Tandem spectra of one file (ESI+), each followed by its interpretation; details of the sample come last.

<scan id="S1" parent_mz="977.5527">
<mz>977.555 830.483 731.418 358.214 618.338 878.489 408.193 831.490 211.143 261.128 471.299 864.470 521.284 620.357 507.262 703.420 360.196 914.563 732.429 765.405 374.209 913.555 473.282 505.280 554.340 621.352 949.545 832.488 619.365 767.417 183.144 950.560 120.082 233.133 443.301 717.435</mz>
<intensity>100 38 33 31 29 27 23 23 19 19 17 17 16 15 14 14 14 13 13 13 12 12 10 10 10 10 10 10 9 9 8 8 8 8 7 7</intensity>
<annotation>"C51H77N8O9S+ precursor" "" "" "" "" "C46H68N7O8S+" "" "" "" "" "" "" "" "" "" "" "" "" "" "" "" "" "" "" "" "" "" "" "" "" "" "" "" "" "" ""</annotation>
</scan>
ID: Tentatively Cyclolinopeptide E, CCC(C)C1NC(=O)C(Cc2ccccc2)NC(=O)C(C(C)CC)NC(=O)C2CCCN2C(=O)C(Cc2ccccc2)NC(=O)C(C(C)C)NC(=O)C(C(C)CC)NC(=O)C(CC[S+](C)[O-])NC1=O or a related isomer (C51H76N8O9S, [M+H]+). A better scan would help confirm this. RT = 370 s.
Chance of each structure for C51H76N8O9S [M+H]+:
  0.30 CCC(C)C1N=C(O)C(Cc2ccccc2)N=C(O)C(CC(C)C)N=C(O)C2CCCN2C(=O)C(Cc2ccccc2)N=C(O)C(C(C)C)N=C(O)C(CC(C)C)N=C(O)C(CC[S+](C)[O-])N=C1O
  0.08 Cyclolinopeptide E, CCC(C)C1NC(=O)C(Cc2ccccc2)NC(=O)C(C(C)CC)NC(=O)C2CCCN2C(=O)C(Cc2ccccc2)NC(=O)C(C(C)C)NC(=O)C(C(C)CC)NC(=O)C(CC[S+](C)[O-])NC1=O
  0.62 something else

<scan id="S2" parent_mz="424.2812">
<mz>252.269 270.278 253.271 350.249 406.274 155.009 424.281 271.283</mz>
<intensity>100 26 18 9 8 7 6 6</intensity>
<annotation>"C17H34N+" "C17H36NO+" "" "" "C20H41NO5P+" "" "C20H43NO6P+ precursor" ""</annotation>
</scan>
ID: Ion C20H43NO6P+, likely [M+H]+ of C20H42NO6P; structure open. Class: Glycerophospholipids. RT = 371 s

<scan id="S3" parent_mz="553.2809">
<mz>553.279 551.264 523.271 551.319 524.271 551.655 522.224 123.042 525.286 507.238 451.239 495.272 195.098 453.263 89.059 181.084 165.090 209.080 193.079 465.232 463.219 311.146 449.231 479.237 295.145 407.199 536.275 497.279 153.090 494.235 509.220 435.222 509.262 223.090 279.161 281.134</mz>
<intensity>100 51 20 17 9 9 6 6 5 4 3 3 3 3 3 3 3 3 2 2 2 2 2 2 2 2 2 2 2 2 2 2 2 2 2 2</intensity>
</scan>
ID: Tentative composition C30H42NaO8+. A better scan would help confirm this. RT = 410 s

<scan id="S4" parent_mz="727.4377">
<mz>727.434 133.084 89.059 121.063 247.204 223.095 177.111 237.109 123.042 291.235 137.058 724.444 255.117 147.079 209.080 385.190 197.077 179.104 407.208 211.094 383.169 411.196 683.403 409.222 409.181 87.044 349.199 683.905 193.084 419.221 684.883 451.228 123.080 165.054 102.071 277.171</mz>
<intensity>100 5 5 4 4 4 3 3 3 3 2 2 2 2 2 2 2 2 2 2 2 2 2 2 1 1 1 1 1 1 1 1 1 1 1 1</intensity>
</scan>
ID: Fragments with one fitting formula: 89.059 C4H9O2+, 87.044 C4H7O2+. Often a marker: 89.059 (polyethylene glycol unit); isomers are possible. Formula: undetermined. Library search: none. RT = 410 s

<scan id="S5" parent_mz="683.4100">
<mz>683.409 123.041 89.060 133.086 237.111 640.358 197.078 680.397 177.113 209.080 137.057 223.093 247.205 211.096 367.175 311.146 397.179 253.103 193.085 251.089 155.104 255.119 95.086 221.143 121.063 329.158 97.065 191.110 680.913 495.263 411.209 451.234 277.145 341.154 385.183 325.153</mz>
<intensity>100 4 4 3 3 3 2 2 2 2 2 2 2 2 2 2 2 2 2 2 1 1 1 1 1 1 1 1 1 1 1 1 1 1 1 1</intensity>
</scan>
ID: Fragments with one fitting formula: 97.065 C6H9O+, 95.086 C7H11+, 89.060 C4H9O2+. Often a marker: 89.060 (polyethylene glycol unit); isomers are possible. Formula: undetermined. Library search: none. RT = 412 s

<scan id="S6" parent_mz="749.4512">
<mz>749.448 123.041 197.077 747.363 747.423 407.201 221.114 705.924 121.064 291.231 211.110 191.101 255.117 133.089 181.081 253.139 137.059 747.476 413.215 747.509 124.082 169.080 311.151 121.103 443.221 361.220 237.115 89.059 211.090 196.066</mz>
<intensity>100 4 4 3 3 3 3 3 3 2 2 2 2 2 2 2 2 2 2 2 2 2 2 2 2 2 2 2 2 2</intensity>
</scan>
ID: Tentative composition C34H69O17+. A better scan would help confirm this. RT = 412 s

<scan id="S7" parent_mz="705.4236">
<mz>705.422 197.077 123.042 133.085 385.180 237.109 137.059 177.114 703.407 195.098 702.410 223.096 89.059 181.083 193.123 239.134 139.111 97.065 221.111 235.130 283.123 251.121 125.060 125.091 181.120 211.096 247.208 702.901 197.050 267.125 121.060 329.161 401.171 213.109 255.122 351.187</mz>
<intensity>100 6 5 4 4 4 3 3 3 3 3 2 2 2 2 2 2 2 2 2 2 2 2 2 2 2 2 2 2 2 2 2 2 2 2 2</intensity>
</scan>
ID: Tentative composition C32H65O16+. A better scan would help confirm this. RT = 413 s

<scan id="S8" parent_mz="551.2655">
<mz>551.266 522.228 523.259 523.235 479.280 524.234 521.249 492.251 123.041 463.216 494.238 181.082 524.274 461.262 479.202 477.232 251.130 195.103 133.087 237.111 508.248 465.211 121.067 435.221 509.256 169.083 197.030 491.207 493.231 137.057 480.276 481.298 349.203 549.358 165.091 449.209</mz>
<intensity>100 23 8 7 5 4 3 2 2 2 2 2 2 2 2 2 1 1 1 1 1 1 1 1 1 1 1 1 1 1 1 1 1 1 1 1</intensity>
<annotation>"C33H35N4O4+ precursor" "" "" "C31H31N4O4+" "C31H35N4O+" "" "" "" "" "C29H27N4O2+" "" "" "" "C32H33N2O+" "" "C30H29N4O2+" "" "" "" "" "" "C32H25N4+" "" "C28H27N4O+" "C31H33N4O3+" "" "C6H5N4O4+" "C30H27N4O3+" "" "" "" "" "C21H25N4O+" "" "C10H13O2+" "C31H29O3+"</annotation>
</scan>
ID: Ion C33H35N4O4+, likely [M+H]+ of C33H34N4O4; structure open. Class: Tetrapyrroles and derivatives. A better scan would help confirm this. RT = 418 s.
Chance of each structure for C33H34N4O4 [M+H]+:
  0.12 CCCC1=C(C)c2cc3nc(cc4[nH]c(cc5[nH]c6c(c1n2)C(=O)OC(=O)c6c5C)C(CC)C4C)C(C(C)=O)=C3C
  0.03 CCC1=C(C)C2=NC1=CC1=NC3=C(C(=O)OC(=O)C3=C1C)C1=NC(=CC3=NC(=C2)C(CC)=C3C)C(C)C1CCCO (in silico)
  0.85 something else

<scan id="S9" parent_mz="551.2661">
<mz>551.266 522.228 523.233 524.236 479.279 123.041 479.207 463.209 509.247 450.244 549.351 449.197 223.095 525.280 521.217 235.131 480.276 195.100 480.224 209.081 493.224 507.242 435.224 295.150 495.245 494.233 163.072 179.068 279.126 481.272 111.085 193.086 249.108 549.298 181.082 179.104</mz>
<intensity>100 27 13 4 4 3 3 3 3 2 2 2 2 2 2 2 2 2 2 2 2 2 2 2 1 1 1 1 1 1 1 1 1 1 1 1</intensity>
<annotation>"C33H35N4O4+ precursor" "" "" "" "C31H35N4O+" "" "C29H27N4O3+" "C29H27N4O2+" "C32H33N2O4+" "C31H32NO2+" "" "C28H25N4O2+" "" "" "C31H29N4O4+" "" "" "" "" "" "C30H29N4O3+" "C31H31N4O3+" "" "C23H19+" "" "C32H32NO4+" "C5H11N2O4+" "" "" "" "" "" "" "" "" ""</annotation>
</scan>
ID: Ion C33H35N4O4+, likely [M+H]+ of C33H34N4O4; structure open. A better scan would help confirm this. RT = 419 s.
Chance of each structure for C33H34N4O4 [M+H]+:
  0.12 CCCC1=C(C)c2cc3nc(cc4[nH]c(cc5[nH]c6c(c1n2)C(=O)OC(=O)c6c5C)C(CC)C4C)C(C(C)=O)=C3C
  0.03 CCC1=C(C)C2=NC1=CC1=NC3=C(C(=O)OC(=O)C3=C1C)C1=NC(=CC3=NC(=C2)C(CC)=C3C)C(C)C1CCCO (in silico)
  0.85 something else

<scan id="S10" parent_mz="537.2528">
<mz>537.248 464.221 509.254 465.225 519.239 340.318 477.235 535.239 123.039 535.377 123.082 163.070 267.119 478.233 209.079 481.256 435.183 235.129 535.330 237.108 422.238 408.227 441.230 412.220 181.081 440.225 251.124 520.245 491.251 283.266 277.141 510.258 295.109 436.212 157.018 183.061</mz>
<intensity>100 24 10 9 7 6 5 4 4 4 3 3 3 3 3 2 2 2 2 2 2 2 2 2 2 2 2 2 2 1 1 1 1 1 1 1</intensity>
<annotation>"C32H33N4O4+ precursor" "C31H30NO3+" "C31H33N4O3+" "" "C32H31N4O3+" "" "" "" "" "" "" "C5H11N2O4+" "C21H15+" "" "" "C30H33N4O2+" "C27H23N4O2+" "" "" "" "" "" "C27H29N4O2+" "" "" "C29H30NO3+" "" "" "" "" "" "" "C17H15N2O3+" "" "" ""</annotation>
</scan>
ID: Ion C32H33N4O4+, likely [M+H]+ of C32H32N4O4; structure open. A better scan would help confirm this. RT = 444 s.
Chance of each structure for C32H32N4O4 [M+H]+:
  0.08 C=Cc1c(C)c2cc3nc(cc4[nH]c(cc5nc(cc1[nH]2)C(C)=C5CC)c(C)c4C(=O)O)C(CCC(=O)O)=C3C
  0.04 CCC1=C(C)C2=CC3=NC(=CC4=NC(=CC5=NC(=CC1=N2)C(C)=C5)C(C)=C4CCC(=O)O)C(CCC(=O)O)=C3C
  0.88 something else

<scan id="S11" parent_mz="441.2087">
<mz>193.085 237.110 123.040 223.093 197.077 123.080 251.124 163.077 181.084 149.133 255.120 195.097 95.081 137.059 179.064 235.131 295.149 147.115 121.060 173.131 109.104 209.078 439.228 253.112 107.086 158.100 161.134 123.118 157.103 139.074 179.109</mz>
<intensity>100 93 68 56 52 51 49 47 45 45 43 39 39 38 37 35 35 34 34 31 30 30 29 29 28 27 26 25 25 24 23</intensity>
<annotation>"" "" "" "C10H16NaO4+" "" "C8H11O+" "C12H20NaO4+" "" "" "C11H17+" "" "" "" "" "" "" "" "" "" "" "" "" "" "" "C8H11+" "" "" "" "" "C6H12NaO2+" ""</annotation>
</scan>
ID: Ion C20H34NaO9+, likely [M+Na]+ of C20H34O9; structure open. A better scan would help confirm this. RT = 454 s

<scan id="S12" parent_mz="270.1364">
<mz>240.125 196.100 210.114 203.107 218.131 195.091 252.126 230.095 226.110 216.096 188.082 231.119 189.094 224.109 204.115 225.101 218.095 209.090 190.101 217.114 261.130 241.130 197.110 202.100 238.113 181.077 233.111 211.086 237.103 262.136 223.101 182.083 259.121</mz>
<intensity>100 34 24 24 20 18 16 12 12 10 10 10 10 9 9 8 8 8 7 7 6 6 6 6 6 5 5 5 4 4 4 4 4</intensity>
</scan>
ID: Precursor loses H2O to 252.126, CH2O to 240.125, C2H4O2 to 210.114. Formula candidates: C12H21N3O2P+ 0.09. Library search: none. RT = 469 s

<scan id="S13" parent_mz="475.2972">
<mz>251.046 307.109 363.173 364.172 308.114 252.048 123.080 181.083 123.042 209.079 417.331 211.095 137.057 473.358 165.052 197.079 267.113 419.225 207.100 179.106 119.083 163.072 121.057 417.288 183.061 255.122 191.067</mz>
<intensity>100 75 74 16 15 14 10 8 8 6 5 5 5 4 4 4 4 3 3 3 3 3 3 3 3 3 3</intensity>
<annotation>"C12H12O4P+" "C16H20O4P+" "C20H28O4P+" "" "" "" "C8H11O+" "" "" "" "" "" "" "" "" "" "" "" "" "" "" "" "" "" "" "" ""</annotation>
</scan>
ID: Ion C28H44O4P+, likely [M+H]+ of C28H43O4P; structure open. RT = 477 s.
Chance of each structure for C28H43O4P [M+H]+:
  0.30 bis(2,4-ditert-butylphenyl) hydrogen phosphate, CC(C)(C)c1ccc(OP(=O)(O)Oc2ccc(C(C)(C)C)cc2C(C)(C)C)c(C(C)(C)C)c1
  0.07 bis(2,6-ditert-butylphenyl) hydrogen phosphate, CC(C)(C)c1cccc(C(C)(C)C)c1OP(=O)(O)Oc1c(C(C)(C)C)cccc1C(C)(C)C
  0.04 CC(C)(C)CC(C)(C)c1ccc(OP(=O)(O)Oc2ccc(C(C)(C)CC(C)(C)C)cc2)cc1
  0.03 bis(3,5-ditert-butylphenyl) hydrogen phosphate, CC(C)(C)c1cc(OP(=O)(O)Oc2cc(C(C)(C)C)cc(C(C)(C)C)c2)cc(C(C)(C)C)c1
  0.56 something else

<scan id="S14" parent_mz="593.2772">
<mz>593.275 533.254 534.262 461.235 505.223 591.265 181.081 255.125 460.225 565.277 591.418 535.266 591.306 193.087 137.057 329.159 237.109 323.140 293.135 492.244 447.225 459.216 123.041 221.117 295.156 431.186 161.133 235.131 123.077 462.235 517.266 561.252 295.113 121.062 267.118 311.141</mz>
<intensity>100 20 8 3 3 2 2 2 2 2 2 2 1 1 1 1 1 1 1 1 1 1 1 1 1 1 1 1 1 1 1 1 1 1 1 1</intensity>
<annotation>"C35H37N4O5+ precursor" "C33H33N4O3+" "" "C30H29N4O+" "C31H29N4O3+" "" "" "" "" "C34H37N4O4+" "" "" "" "" "" "C17H21N4O3+" "" "C19H19N2O3+" "" "" "C27H31N2O4+" "" "" "C13H17O3+" "" "" "C12H17+" "" "C3H11N2O3+" "" "" "C34H33N4O4+" "C22H15O+" "C3H9N2O3+" "C21H15+" ""</annotation>
</scan>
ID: Tentative composition C35H37N4O5+. RT = 487 s

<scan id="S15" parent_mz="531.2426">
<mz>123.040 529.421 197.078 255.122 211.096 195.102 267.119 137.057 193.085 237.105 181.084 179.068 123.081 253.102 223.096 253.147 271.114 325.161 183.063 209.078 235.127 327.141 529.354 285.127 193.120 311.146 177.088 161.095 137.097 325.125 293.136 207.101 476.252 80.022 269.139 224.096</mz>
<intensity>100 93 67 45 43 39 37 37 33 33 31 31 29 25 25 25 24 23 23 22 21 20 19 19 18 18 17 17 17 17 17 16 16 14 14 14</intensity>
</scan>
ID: Tentative composition C25H39O12+. A better scan would help confirm this. RT = 521 s

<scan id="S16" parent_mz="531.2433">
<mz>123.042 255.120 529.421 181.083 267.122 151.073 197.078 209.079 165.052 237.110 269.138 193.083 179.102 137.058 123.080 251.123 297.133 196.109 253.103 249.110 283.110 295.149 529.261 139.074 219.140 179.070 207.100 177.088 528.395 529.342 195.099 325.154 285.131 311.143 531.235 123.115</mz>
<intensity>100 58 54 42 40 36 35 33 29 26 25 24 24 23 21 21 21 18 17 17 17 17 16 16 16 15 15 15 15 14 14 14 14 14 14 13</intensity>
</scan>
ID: Tentative composition C25H39O12+. A better scan would help confirm this. Some main peaks are unassigned, so the spectrum may be mixed. RT = 527 s

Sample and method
Sample origin: Ceratotherium simum simum
MS platform: maXis
Preparation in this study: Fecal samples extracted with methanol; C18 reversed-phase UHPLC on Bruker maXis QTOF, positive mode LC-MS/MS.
Material: feces
Method: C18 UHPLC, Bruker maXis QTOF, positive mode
Extract: methanol
Project: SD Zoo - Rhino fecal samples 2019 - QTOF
